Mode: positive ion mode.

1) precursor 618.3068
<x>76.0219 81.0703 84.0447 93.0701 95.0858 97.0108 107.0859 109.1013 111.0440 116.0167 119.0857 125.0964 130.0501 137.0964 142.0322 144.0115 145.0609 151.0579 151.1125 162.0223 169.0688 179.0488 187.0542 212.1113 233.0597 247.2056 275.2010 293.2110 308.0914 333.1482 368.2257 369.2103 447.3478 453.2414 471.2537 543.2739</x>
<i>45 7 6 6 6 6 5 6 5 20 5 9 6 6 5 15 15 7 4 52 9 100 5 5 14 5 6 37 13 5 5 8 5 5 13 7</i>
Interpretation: Best ion formula, uncertain: C28H48N3O10S+. Confidence 0.56. RT = 611 s.
Peaks:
  76.0219 C2H6NS+
  81.0703 C6H9+
  84.0447 C4H6NO+
  93.0701 C7H9+
  95.0858 C7H11+
  97.0108 C5H5S+
  107.0859 C8H11+
  109.1013 C8H13+
  111.0440 C6H7O2+
  116.0167 C4H6NOS+
  119.0857 C9H11+
  125.0964 C8H13O+
  130.0501 C5H8NO3+
  137.0964 C9H13O+
  142.0322 C6H8NOS+
  144.0115 C5H6NO2S+
  145.0609 C5H9N2O3+
  151.0579 C9H11S+
  151.1125 C10H15O+
  162.0223 C5H8NO3S+
  169.0688 C9H13OS+
  212.1113 C11H18NOS+
  247.2056 C17H27O+
  275.2010 C18H27O2+
  293.2110 C18H29O3+
  368.2257 C20H34NO3S+
  369.2103 C20H33O4S+
  453.2414 C23H37N2O5S+ loss of C5H11NO5
  471.2537 C23H39N2O6S+ loss of C5H9NO4
  543.2739 C26H43N2O8S+ loss of C2H5NO2

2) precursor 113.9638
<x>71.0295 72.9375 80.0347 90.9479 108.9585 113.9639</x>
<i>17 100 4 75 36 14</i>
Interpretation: Probably not a sample metabolite as such: iron adduct ion, FeC2H4NO+. Confidence 0.97. RT = 612 s

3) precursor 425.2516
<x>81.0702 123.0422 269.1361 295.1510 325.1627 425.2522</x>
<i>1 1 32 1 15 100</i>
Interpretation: Best ion formula, uncertain: C21H38NaO7+. Confidence 0.60. RT = 613 s.
Peaks:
  269.1361 C12H22NaO5+ loss of C9H16O2
  325.1627 C15H26NaO6+ loss of C6H12O
  425.2522 C21H38NaO7+ (precursor)

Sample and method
Species: Solanum lycopersicum
Instrument: Q Exactive
Method: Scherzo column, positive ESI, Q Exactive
Extract: methanol-water (1:1)
Material: Placenta
Data set: Tomato Endophyte Positive Mode
